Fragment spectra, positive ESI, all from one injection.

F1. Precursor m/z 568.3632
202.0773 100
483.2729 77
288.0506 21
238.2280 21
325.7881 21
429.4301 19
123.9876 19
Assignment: Ranked ion formulas (unconfirmed): C34H50NO6+ 0.65. If C34H50NO6+: peaks explained: 483.2729 C29H39O6+, 288.0506 C14H10NO6+, 123.9876 CH2NO6+. Elutes at 15.5 min. CE 23.

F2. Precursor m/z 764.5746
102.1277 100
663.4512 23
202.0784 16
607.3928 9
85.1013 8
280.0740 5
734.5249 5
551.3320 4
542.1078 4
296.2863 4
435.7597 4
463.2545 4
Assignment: No annotation. Elutes at 15.5 min. CE 23.

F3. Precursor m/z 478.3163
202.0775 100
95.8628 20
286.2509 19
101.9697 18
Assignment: Tentative composition C27H44NO6+. This scan alone may not settle the call. The spectrum may be mixed. Elutes at 15.5 min. CE 23.
Fragment ions: 202.0775 = C16H10+•
Possible structures for C27H40O6 [M+NH4]+ (probability): neovibsanin L, COC(C)(C)C=CCC1(C)CC=C2COC3CC(C)(OC)OC23C1C=COC(=O)C=C(C)C 0.22 | COCC1=CCC(C)(CC=CC(C)(C)OC)C(C=COC(=O)C=C(C)C)C(CC(C)=O)C1=O 0.03 | not listed 0.75

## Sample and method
Source: Homo sapiens
MS platform: Thermo Orbitrap Exploris 240
Sample: strain: HFF-hTERT fibroblasts; time: 48 hours post infection; material: cultured fibroblast cells; treatment: HCMV infection (TB40/E-GFP); sample source: Primary human fibroblast cells (HFF)
Data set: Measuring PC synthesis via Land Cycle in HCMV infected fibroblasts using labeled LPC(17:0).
